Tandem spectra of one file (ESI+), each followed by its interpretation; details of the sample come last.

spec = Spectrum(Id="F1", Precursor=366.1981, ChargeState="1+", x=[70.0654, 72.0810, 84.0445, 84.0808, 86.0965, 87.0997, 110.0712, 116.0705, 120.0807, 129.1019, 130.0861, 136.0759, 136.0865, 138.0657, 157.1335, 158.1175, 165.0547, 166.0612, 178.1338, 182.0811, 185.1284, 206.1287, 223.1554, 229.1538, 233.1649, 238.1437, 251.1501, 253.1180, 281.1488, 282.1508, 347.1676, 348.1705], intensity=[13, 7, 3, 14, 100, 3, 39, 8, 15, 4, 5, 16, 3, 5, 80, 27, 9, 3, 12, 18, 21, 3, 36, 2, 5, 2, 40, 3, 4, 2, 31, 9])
Fragments with one fitting formula: 158.1175 C8H16NO2+, 157.1335 C8H17N2O+, 136.0759 C8H10NO+, 110.0712 C5H8N3+, 86.0965 C5H12N+. Commonly read as 136.0759 (tyrosine immonium), 110.0712 (histidine immonium), 86.0965 (leucine or isoleucine immonium), though other structures fit. Ranked ion formulas (unconfirmed): C13H28N5O7+ 0.21. Retention time: 2.0 min.

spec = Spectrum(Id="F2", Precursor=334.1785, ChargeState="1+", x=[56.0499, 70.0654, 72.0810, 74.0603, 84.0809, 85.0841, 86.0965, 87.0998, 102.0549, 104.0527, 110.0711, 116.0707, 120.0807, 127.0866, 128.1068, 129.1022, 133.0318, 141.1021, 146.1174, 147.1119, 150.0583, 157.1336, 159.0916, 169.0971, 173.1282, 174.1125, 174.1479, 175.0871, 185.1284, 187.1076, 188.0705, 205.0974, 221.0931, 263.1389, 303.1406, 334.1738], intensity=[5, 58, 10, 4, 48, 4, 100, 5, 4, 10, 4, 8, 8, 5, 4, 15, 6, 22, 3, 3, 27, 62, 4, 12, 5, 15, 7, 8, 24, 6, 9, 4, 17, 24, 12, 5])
Fragment formulas: 157.1336 C8H17N2O+, 86.0965 C5H12N+, 70.0654 C4H8N+. Best ion formula, uncertain: C17H24N3O4+. Estimated probability 0.64. Retention time: 2.0 min.

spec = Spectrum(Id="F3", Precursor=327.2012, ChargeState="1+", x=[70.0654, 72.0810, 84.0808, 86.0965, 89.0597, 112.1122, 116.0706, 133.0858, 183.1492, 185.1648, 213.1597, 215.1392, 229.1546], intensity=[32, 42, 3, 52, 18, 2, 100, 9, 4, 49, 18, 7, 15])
Fragments with one fitting formula: 116.0706 C5H10NO2+, 89.0597 C4H9O2+, 86.0965 C5H12N+, 72.0810 C4H10N+, 70.0654 C4H8N+. Commonly read as 89.0597 (polyethylene glycol unit), 86.0965 (leucine or isoleucine immonium), 70.0654 (proline immonium), though other structures fit. Ranked ion formulas (unconfirmed): C15H27N4O4+ 0.08. Retention time: 1.9 min.

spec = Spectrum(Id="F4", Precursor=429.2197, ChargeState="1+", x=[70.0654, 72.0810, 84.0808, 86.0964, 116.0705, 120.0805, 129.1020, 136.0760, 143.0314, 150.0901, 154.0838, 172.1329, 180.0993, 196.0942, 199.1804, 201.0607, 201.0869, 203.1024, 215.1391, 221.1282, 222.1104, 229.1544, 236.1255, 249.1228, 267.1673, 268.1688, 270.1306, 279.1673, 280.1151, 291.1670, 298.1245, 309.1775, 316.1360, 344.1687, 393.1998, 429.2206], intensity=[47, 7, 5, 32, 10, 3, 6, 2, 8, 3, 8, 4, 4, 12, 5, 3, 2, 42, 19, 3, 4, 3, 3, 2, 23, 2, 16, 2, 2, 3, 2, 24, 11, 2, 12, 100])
Mass differences fit 2 H2O to 393.1998, C6H10O5 to 267.1673. Likely formula C18H34N2O8 ([M+Na]+, ion C18H34N2NaO8+). Class: Carboxylic acids and derivatives. This scan alone may not settle the call. Estimated probability 0.89. Retention time: 2.0 min.

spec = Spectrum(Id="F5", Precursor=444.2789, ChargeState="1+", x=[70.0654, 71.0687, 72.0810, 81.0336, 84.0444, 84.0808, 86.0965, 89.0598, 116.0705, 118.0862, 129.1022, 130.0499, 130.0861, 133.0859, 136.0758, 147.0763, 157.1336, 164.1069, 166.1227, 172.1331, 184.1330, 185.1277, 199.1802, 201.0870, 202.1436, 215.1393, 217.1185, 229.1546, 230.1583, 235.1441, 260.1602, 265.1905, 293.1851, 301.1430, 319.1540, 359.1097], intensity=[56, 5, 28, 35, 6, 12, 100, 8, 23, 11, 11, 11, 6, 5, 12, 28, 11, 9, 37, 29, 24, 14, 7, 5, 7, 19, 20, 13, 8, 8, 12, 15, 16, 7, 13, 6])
Fragments with one fitting formula: 166.1227 C10H16NO+, 147.0763 C5H11N2O3+, 86.0965 C5H12N+, 81.0336 C5H5O+, 70.0654 C4H8N+. Commonly read as 86.0965 (leucine or isoleucine immonium), 70.0654 (proline immonium), though other structures fit. Retention time: 2.0 min.

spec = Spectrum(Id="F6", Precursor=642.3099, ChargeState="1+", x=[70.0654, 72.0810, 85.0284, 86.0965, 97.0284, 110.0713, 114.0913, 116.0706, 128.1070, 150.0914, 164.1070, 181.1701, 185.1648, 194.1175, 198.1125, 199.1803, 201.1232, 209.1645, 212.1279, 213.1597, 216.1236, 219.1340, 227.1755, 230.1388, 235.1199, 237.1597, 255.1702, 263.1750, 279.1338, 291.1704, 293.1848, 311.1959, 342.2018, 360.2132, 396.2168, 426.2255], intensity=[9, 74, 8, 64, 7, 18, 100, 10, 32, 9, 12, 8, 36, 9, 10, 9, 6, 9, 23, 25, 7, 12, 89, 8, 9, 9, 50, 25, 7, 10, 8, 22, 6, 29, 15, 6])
Fragments with one fitting formula: 128.1070 C7H14NO+, 114.0913 C6H12NO+, 110.0713 C5H8N3+, 86.0965 C5H12N+, 72.0810 C4H10N+. Commonly read as 110.0713 (histidine immonium), 86.0965 (leucine or isoleucine immonium), though other structures fit. Retention time: 2.0 min.

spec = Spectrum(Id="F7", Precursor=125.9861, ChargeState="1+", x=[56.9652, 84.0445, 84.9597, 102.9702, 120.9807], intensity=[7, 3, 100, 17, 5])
Probably not a sample metabolite as such: calcium adduct ion, CaC3H4NO2+. Estimated probability 0.65. Retention time: 2.0 min.

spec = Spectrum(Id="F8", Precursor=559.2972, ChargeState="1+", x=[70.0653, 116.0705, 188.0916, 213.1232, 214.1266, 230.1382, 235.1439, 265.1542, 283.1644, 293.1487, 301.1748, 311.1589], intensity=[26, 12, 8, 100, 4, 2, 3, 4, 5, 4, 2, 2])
Fragments with one fitting formula: 116.0705 C5H10NO2+, 70.0653 C4H8N+. Commonly read as 70.0653 (proline immonium), though other structures fit. Ranked ion formulas (unconfirmed): C25H43N4O10+ 0.11. Retention time: 2.0 min.

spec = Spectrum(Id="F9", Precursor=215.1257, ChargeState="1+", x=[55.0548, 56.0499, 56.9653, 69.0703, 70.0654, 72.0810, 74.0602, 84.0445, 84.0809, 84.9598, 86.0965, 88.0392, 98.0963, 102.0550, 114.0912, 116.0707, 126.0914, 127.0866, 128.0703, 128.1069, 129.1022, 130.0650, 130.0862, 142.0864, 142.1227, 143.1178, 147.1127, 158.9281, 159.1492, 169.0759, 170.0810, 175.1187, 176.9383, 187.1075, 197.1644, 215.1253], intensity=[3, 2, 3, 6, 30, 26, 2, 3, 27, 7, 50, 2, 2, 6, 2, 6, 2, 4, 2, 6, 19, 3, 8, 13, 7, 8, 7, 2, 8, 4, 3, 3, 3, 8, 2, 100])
Reads as inorganic or metal-containing ion. This scan alone may not settle the call. Estimated probability 0.68. Retention time: 2.0 min.

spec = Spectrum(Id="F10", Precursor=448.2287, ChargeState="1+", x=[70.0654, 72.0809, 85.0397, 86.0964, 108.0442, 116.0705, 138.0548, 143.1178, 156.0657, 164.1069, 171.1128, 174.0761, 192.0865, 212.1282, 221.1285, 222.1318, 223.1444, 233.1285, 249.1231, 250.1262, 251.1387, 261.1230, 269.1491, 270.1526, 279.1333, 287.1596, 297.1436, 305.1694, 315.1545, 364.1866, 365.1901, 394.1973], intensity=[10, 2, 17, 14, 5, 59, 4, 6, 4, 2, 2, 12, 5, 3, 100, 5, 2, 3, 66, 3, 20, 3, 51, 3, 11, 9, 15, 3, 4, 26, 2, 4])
Fragment formulas: 364.1866 C18H26N3O5+, 269.1491 C13H21N2O4+, 251.1387 C13H19N2O3+, 221.1285 C12H17N2O2+, 116.0705 C5H10NO2+, 85.0397 C3H5N2O+. Likely formula C19H33N3O9 ([M+H]+, ion C19H34N3O9+). Estimated probability 0.80. Retention time: 1.9 min.
Possible structures for C19H33N3O9 [M+H]+ (probability): CC(C)CC(NC(=O)CNCC(=O)C(O)C(O)C(O)CO)C(=O)N1CCCC1C(=O)O (in silico): 0.12; CCC(C)C(NC(=O)CNCC(=O)C(O)C(O)C(O)CO)C(=O)N1CCCC1C(=O)O (in silico): 0.05; not listed: 0.83

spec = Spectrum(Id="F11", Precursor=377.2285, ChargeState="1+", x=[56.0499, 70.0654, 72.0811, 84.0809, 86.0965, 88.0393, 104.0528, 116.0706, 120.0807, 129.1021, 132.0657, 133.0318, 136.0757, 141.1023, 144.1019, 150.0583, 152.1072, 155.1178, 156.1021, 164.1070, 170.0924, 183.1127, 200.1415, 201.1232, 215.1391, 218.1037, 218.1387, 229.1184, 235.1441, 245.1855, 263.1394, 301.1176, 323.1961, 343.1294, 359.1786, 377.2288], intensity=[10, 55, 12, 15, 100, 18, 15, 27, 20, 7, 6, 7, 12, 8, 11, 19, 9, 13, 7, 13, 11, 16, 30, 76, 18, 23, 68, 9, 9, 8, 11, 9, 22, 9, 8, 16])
Mass differences fit 3 H2O to 323.1961. Likely formula C17H32N2O7 ([M+H]+, ion C17H33N2O7+). Class: Carboxylic acids and derivatives. This scan alone may not settle the call. Estimated probability 0.86. Retention time: 1.9 min.

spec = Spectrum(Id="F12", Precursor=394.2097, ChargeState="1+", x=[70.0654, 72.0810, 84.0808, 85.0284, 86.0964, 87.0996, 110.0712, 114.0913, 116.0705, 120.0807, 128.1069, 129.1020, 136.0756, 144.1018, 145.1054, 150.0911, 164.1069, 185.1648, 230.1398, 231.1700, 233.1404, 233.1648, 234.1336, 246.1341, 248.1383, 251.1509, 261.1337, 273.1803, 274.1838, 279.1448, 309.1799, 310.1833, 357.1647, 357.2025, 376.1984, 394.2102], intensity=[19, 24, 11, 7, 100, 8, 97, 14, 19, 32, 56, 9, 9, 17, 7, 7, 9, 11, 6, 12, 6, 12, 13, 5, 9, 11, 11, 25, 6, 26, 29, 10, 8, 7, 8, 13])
Best ion formula, uncertain: C18H28N5O5+. Estimated probability 0.63. Retention time: 2.0 min.

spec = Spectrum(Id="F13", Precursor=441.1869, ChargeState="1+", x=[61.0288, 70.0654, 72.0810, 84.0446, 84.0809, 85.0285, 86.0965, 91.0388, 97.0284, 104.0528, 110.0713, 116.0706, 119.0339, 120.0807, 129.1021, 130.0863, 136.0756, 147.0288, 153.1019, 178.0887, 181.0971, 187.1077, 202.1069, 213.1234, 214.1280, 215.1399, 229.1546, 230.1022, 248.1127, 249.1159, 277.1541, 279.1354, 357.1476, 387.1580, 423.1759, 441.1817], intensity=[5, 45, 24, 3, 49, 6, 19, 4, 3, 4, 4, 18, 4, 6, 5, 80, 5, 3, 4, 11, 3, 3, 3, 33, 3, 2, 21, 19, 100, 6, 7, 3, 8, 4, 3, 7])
Fragments with one fitting formula: 130.0863 C6H12NO2+, 86.0965 C5H12N+, 84.0809 C5H10N+, 72.0810 C4H10N+, 70.0654 C4H8N+. Commonly read as 86.0965 (leucine or isoleucine immonium), 84.0809 (lysine or pipecolate immonium), 70.0654 (proline immonium), though other structures fit. Ranked ion formulas (unconfirmed): C20H29N2O9+ 0.66; C21H33N2O4S2+ 0.12. The first would be C20H28N2O9 as [M+H]+. Retention time: 2.0 min.

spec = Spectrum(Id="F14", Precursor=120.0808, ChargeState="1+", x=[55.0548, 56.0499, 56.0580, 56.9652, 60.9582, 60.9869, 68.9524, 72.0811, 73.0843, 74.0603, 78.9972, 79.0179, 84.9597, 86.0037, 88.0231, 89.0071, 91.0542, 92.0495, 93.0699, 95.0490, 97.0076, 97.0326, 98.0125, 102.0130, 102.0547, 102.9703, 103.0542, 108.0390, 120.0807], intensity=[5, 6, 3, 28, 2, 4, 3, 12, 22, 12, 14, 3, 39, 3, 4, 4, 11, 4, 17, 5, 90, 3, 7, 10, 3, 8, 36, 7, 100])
Mass differences fit NH3 to 103.0542, HCN to 93.0699. Fragments: 103.0542 C8H7+, 93.0699 C7H9+, 92.0495 C6H6N+, 91.0542 C7H7+, 56.0499 C3H6N+, 55.0548 C4H7+. Ion formula C8H10N+; adduct and structure open. Retention time: 1.9 min.

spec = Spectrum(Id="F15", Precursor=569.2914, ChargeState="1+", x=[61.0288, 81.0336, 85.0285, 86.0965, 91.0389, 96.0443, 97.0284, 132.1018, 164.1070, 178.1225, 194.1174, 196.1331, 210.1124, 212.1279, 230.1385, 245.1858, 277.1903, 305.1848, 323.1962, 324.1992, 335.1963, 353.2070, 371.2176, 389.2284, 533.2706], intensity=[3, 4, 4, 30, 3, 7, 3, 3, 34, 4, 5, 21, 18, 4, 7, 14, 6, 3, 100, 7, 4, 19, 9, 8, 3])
Mass differences fit C12H20O10 to 245.1858. Fragments with one fitting formula: 164.1070 C10H14NO+, 96.0443 C5H6NO+, 86.0965 C5H12N+. Commonly read as 86.0965 (leucine or isoleucine immonium), though other structures fit. Retention time: 1.9 min.

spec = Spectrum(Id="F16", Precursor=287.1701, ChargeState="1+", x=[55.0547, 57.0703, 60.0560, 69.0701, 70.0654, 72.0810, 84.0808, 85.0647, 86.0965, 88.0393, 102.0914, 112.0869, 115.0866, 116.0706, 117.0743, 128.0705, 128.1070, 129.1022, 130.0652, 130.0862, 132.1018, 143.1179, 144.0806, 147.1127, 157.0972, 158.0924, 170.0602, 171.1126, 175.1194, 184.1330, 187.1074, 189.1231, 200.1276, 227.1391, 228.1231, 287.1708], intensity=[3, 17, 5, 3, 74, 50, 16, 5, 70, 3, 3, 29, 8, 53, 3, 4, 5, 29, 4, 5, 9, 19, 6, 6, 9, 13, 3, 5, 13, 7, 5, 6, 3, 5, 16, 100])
Likely formula C12H22N4O4 ([M+H]+, ion C12H23N4O4+). Class: Carboxylic acids and derivatives. Estimated probability 0.89. Retention time: 2.0 min.

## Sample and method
Species: Homo sapiens
MS platform: Q Exactive
Study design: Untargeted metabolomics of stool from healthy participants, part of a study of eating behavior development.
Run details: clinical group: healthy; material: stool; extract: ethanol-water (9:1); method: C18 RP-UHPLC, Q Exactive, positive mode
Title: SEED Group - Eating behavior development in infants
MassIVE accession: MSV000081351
